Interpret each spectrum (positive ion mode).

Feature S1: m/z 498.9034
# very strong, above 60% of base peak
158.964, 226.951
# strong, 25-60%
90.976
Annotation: Probably not a sample metabolite as such: salt cluster ion, C7H3O10F6Na6+. (p = 0.96). Eluted at 0.6 min.

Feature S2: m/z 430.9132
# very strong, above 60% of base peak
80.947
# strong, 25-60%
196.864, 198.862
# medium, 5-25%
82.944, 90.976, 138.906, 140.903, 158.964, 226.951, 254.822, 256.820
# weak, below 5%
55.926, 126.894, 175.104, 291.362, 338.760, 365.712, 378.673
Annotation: Likely inorganic or metal-containing ion. (p = 0.80). Eluted at 0.6 min.

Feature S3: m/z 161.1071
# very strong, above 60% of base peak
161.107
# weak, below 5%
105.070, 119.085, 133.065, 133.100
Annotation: Main product ions: 119.085 C9H11+, 105.070 C8H9+. Likely formula C10H12N2 ([M+H]+, ion C10H13N2+). Eluted at 0.7 min.

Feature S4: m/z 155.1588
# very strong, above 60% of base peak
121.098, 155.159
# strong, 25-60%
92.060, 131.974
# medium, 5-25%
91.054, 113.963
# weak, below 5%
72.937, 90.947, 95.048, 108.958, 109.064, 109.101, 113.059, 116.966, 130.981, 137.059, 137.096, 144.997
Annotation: No confident match or formula. Eluted at 0.7 min.

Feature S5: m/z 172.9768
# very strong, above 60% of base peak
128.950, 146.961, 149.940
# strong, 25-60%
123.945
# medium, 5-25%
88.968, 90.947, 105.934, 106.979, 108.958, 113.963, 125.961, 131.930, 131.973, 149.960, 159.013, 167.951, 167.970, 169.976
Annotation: Likely inorganic or metal-containing ion. (p = 0.80). Eluted at 0.8 min.

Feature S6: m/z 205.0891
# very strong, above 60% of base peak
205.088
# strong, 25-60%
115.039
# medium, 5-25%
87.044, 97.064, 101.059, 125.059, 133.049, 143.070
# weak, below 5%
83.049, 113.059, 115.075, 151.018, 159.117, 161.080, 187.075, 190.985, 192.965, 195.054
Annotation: Fragments with one fitting formula: 143.070 C7H11O3+, 115.075 C6H11O2+, 115.039 C5H7O3+, 113.059 C6H9O2+, 101.059 C5H9O2+, 97.064 C6H9O+, 87.044 C4H7O2+, 83.049 C5H7O+. Tentative formulas, best first: C9H17O3S+ 0.86. Eluted at 0.8 min.

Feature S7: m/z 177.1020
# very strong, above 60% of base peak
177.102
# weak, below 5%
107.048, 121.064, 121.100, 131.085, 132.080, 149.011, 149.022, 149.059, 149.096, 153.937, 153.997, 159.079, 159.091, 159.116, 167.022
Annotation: Precursor loses H2O to 159.091, CH3NO to 132.080. Tentative composition C10H13N2O+. This spectrum alone may not be enough to confirm it. Eluted at 0.9 min.

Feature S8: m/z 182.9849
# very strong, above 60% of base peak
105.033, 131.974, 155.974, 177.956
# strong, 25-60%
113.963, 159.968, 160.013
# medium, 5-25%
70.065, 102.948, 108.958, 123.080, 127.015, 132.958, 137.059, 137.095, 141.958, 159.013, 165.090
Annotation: Likely inorganic or metal-containing ion. (p = 0.80). Eluted at 0.9 min.

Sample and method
Source given for the study: environmental samples
Instrument: LTQ Orbitrap Elite
Material: sea spray aerosol on filter
Dataset: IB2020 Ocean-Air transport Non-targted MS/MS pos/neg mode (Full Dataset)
